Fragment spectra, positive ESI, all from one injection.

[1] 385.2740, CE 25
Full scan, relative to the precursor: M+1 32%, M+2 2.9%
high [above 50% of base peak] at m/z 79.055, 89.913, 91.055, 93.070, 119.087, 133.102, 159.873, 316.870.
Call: Tentative composition C25H37O3+. Possibly formed in the source. Estimated probability 0.71. Retention time: 6.7 min.
Peak formulas, by exact mass: m/z 133.102 C10H13+; m/z 93.070 C7H9+; m/z 91.055 C7H7+; m/z 79.055 C6H7+

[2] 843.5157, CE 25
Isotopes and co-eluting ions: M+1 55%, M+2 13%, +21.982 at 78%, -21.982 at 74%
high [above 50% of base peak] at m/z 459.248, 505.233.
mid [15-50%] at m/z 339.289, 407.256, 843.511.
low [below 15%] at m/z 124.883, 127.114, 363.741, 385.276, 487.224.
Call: Ion formula C46H77NaO10P+; adduct and structure open. Class: Glycerophospholipids. Estimated probability 0.98. Retention time: 6.7 min.
Peak formulas, by exact mass: m/z 843.511 C46H77NaO10P+ precursor; m/z 487.224 C25H37NaO6P+; m/z 407.256 C18H41NaO6P+; m/z 385.276 C25H37O3+; m/z 339.289 C19H40NaO3+

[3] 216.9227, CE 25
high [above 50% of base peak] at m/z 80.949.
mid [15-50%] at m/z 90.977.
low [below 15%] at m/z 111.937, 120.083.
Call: Reads as inorganic or metal-containing ion. Estimated probability 0.65. Retention time: 6.7 min.

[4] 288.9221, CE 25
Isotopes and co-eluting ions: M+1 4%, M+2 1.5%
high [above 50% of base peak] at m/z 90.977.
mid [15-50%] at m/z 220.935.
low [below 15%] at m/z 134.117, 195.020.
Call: Reads as inorganic or metal-containing ion. Estimated probability 0.65. Retention time: 6.7 min.

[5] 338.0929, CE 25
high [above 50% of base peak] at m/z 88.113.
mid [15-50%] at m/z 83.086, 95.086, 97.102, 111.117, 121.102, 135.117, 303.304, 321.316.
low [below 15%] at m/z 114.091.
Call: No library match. No confident formula. Low-mass fragments fit 121.102 C9H13+, 114.091 C6H12NO+, 111.117 C8H15+, 97.102 C7H13+, 95.086 C7H11+, 88.113 C5H14N+, 83.086 C6H11+. The spectrum may be mixed. Retention time: 6.7 min.

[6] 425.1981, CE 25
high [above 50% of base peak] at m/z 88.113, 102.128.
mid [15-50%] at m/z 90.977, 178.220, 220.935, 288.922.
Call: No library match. No confident formula. Low-mass fragments fit 102.128 C6H16N+, 88.113 C5H14N+. The spectrum may be mixed. Retention time: 6.8 min.

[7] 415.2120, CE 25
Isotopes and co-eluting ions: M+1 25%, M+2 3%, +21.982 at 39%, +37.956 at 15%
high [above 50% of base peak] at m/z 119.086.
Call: Tentative composition C24H31O6+. Estimated probability 0.52. Retention time: 6.8 min.
Peak formulas, by exact mass: m/z 119.086 C9H11+
Ranked candidates for C24H32O7 [M+H-H2O]+: 0.30 Schizandrin, COc1cc2c(c(OC)c1OC)-c1c(cc(OC)c(OC)c1OC)CC(C)(O)C(C)C2; 0.70 something else

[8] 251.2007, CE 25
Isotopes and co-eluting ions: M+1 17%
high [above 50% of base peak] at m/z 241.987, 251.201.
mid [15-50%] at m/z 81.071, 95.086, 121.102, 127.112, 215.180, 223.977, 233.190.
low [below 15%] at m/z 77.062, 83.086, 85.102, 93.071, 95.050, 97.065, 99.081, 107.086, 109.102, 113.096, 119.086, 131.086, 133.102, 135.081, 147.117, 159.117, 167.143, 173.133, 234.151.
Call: Ion formula C16H27O2+; adduct and structure open. Estimated probability 0.91. Retention time: 6.8 min.
Peak formulas, by exact mass: m/z 251.201 C16H27O2+ precursor; m/z 233.190 C16H25O+ (loss of H2O); m/z 215.180 C16H23+ (loss of 2 H2O); m/z 173.133 C13H17+ (loss of C3H10O2); m/z 147.117 C11H15+; m/z 135.081 C9H11O+; m/z 133.102 C10H13+; m/z 131.086 C10H11+; m/z 127.112 C8H15O+; m/z 121.102 C9H13+; m/z 119.086 C9H11+; m/z 113.096 C7H13O+; m/z 109.102 C8H13+; m/z 107.086 C8H11+; m/z 99.081 C6H11O+; m/z 97.065 C6H9O+; m/z 95.086 C7H11+; m/z 95.050 C6H7O+; m/z 93.071 C7H9+; m/z 85.102 C6H13+; m/z 83.086 C6H11+; m/z 81.071 C6H9+

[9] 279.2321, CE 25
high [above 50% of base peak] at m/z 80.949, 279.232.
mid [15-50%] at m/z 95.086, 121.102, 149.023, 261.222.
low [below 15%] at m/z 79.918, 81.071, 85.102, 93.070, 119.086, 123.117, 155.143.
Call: Ion formula C18H31O2+; adduct and structure open. The spectrum may be mixed. Retention time: 6.8 min.

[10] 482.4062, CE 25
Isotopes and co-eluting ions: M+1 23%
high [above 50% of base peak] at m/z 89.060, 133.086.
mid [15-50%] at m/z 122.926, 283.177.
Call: C25H56NO7+; most likely C25H52O7 as [M+NH4]+. No structure assigned. Class: Organooxygen compounds. This scan alone may not settle the call. Estimated probability 0.87. Retention time: 6.8 min.
Peak formulas, by exact mass: m/z 283.177 C12H27O7+
Ranked candidates for C25H52O7 [M+NH4]+: 0.25 CCCCCCCCCCCCCOCCOCCOCCOCCOCCOCCO; 0.05 CCCCCCCCCCCC(C)OCCOCCOCCOCCOCCOCCO (in silico); 0.70 something else

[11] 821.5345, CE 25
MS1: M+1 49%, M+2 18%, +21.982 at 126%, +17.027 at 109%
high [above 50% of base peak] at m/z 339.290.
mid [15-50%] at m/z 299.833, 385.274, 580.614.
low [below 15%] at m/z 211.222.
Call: Ion formula C46H78O10P+; adduct and structure open. This scan alone may not settle the call. Retention time: 6.8 min.

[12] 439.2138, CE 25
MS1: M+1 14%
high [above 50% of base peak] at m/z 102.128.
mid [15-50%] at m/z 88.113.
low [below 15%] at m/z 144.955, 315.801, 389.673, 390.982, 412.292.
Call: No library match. No confident formula. Low-mass fragments fit 102.128 C6H16N+, 88.113 C5H14N+. Retention time: 6.8 min.

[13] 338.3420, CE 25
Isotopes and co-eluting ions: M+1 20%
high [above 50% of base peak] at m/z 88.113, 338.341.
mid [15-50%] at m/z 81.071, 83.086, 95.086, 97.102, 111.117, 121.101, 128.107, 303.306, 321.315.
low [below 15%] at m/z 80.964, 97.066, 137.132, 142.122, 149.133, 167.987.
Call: Likely the lipid FA 22:1 amide (C22H43NO, [M+H]+). Estimated probability 0.80. Retention time: 6.8 min.
Peak formulas, by exact mass: m/z 338.341 C22H44NO+ precursor; m/z 303.306 C22H39+ (loss of H2O + NH3); m/z 149.133 C11H17+; m/z 128.107 C7H14NO+; m/z 121.101 C9H13+; m/z 111.117 C8H15+; m/z 97.102 C7H13+; m/z 97.066 C6H9O+; m/z 95.086 C7H11+; m/z 88.113 C5H14N+; m/z 83.086 C6H11+; m/z 81.071 C6H9+

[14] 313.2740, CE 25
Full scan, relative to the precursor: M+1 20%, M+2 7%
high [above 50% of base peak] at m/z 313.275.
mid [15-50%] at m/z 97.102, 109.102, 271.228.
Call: Ion formula C19H37O3+; adduct and structure open. This scan alone may not settle the call. Estimated probability 0.94. Retention time: 6.8 min.
Peak formulas, by exact mass: m/z 313.275 C19H37O3+ precursor; m/z 271.228 C16H31O3+ (loss of C3H6); m/z 109.102 C8H13+; m/z 97.102 C7H13+

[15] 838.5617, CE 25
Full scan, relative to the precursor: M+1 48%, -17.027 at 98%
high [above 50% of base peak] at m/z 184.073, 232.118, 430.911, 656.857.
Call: Ion formula C46H81NO10P+; adduct and structure open. This scan alone may not settle the call. Some main peaks are unassigned, so the spectrum may be mixed. Retention time: 6.8 min.

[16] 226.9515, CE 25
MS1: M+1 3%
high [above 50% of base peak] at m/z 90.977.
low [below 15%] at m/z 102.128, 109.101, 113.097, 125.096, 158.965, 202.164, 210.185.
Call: Probably not a sample metabolite as such: salt cluster ion, C3HO4F3Na3+. Estimated probability 0.97. Retention time: 6.8 min.

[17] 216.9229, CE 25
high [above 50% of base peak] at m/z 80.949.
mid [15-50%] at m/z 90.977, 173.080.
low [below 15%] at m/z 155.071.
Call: Probably not a sample metabolite as such: salt cluster ion, C2H2O4ClNa4+. Estimated probability 0.97. Retention time: 6.9 min.

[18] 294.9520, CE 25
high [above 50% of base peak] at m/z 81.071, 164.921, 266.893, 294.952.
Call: Reads as inorganic or metal-containing ion. This scan alone may not settle the call. Estimated probability 0.78. The spectrum may be mixed. Retention time: 6.9 min.

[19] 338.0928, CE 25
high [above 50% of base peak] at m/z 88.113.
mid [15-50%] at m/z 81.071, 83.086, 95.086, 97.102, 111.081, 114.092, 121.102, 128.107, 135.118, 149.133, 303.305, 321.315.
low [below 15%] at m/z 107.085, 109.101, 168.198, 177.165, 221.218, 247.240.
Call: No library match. No confident formula. Low-mass fragments fit 135.118 C10H15+, 128.107 C7H14NO+, 121.102 C9H13+, 114.092 C6H12NO+, 111.081 C7H11O+, 109.101 C8H13+, 97.102 C7H13+, 95.086 C7H11+, 88.113 C5H14N+, 83.086 C6H11+, 81.071 C6H9+. The spectrum may be mixed. Retention time: 6.9 min.

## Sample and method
Organism: Homo sapiens
MS platform: Thermo Q Exactive Orbitrap
This injection: blank injection
Sample metadata: method: positive ion mode; medium: DMEM with 10% fetal bovine serum; material: renal cancer cells; strain: RCC4; extract: methanol-chloroform lipid extraction; genotype: control shRNA (shNC)
Project: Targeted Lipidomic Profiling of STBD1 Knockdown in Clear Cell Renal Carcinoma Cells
